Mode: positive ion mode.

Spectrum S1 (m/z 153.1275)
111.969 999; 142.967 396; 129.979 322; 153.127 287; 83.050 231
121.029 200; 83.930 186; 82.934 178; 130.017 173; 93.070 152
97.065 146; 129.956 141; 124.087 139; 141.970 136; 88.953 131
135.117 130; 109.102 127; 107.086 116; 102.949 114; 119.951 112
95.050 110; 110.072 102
Low-mass fragments fit 135.117 C10H15+, 109.102 C8H13+, 97.065 C6H9O+, 93.070 C7H9+, 83.050 C5H7O+. Formula: undetermined. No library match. RT = 0.1 min

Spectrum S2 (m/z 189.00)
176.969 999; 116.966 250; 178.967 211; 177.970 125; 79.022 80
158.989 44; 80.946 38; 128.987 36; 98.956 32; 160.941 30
Reads as inorganic or metal-containing ion. RT = 0.7 min

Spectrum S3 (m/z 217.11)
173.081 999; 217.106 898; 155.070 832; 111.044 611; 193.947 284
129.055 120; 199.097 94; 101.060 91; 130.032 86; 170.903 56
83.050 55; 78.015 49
Low-mass fragments fit 83.050 C5H7O+. Formula: undetermined. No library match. RT = 2.5 min

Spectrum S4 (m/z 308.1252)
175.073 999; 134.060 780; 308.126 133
Formula: undetermined. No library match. RT = 2.8 min

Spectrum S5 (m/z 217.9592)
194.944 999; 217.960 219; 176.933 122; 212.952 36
Likely salt cluster ion: C4H7NO3NaK2+. RT = 3.4 min

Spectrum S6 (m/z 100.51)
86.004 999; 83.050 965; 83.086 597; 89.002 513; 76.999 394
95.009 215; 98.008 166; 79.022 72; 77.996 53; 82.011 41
Formula: undetermined. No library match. RT = 3.4 min

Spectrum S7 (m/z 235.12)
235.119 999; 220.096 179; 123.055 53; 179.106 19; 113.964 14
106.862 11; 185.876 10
Formula: undetermined. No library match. RT = 4.2 min

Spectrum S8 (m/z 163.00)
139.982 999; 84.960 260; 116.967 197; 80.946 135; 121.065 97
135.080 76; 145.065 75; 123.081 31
Reads as inorganic or metal-containing ion. RT = 6.1 min

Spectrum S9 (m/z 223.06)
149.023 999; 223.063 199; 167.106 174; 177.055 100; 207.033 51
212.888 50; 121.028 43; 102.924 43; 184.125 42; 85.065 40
Formula: undetermined. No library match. RT = 6.2 min

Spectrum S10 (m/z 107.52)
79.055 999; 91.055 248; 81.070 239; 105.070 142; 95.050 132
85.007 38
Formula: undetermined. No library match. RT = 6.2 min

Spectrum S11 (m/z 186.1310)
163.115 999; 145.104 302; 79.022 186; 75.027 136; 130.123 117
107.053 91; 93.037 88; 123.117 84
Low-mass fragments fit 123.117 C9H15+. Formula: undetermined. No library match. RT = 7.2 min

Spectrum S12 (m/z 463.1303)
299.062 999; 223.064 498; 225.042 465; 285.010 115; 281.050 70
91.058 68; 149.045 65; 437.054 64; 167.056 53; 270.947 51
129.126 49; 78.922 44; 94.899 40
Formula: undetermined. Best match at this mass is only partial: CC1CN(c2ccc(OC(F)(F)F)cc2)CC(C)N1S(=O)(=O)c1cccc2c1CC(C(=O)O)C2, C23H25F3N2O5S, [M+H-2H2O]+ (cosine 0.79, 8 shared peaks). RT = 7.7 min

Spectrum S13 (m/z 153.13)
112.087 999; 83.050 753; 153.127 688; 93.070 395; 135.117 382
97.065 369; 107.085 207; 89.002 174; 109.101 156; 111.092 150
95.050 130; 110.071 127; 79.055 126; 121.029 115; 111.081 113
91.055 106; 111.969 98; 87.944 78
Low-mass fragments fit 79.055 C6H7+. Formula: undetermined. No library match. RT = 8.0 min

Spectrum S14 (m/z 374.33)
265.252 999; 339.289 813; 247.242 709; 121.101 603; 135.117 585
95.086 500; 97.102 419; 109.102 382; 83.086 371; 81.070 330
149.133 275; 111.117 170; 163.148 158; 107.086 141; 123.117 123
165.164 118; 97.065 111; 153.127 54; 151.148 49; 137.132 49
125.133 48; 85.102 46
Low-mass fragments fit 135.117 C10H15+, 121.101 C9H13+, 109.102 C8H13+, 97.102 C7H13+, 95.086 C7H11+. Formula: undetermined. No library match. RT = 8.0 min

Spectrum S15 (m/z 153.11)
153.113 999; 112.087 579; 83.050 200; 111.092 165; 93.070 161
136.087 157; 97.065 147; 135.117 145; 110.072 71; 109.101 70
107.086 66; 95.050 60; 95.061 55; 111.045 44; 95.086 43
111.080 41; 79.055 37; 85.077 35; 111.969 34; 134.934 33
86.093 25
Low-mass fragments fit 85.077 C4H9N2+. Formula: undetermined. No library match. RT = 8.1 min

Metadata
Mass spectrometer: Q Exactive
Run details: material: mixture of 137 standard compounds; dose: 100 nM; run type: standard; method: Q Exactive
Dataset: 137 Standarts QE No Background
Tags: Calibration Curve, 137 Standards
